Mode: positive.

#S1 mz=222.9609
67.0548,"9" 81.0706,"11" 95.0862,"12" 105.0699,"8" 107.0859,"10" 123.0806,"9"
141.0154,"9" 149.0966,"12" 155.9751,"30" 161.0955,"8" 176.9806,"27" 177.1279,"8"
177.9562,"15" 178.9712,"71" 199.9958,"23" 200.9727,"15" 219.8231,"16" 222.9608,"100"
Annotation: Neutral losses: CO2 to 178.9712. Observed at 5.7 min.

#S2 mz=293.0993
55.0184,"7"(C3H3O+) 69.0703,"6"(C5H9+) 74.0969,"11" 81.0703,"11"(C6H9+) 91.0546,"7"(C7H7+) 93.0704,"16"(C7H9+)
95.0495,"100"(C6H7O+) 96.0530,"8" 107.0857,"9"(C8H11+) 119.0856,"8"(C9H11+) 121.0649,"77"(C8H9O+) 121.1012,"11"(C9H13+)
122.0680,"8" 133.1012,"7"(C10H13+) 137.0961,"7"(C9H13O+) 226.0686,"13" 235.0580,"36"(C10H12NaO5+ (loss of C3H6O)) 244.8853,"8"
Annotation: Best ion formula, uncertain: C13H18NaO6+. Estimated probability 0.63. Observed at 5.7 min.

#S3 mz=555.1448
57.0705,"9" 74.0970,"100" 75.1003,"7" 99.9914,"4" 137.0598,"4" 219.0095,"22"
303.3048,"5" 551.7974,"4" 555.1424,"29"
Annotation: By mass alone: 74.0970 C4H12N+, 57.0705 C4H9+. Ranked ion formulas (unconfirmed): C23H27N2O14+ 0.24. Observed at 5.8 min.

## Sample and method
Source given for the study: environmental samples
Acquired on: Q Exactive HF
Preparation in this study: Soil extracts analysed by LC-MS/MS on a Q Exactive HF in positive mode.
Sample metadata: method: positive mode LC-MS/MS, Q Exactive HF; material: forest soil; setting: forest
Data set: Tuebingen Forest Soil Meta-Metabolome
Accession: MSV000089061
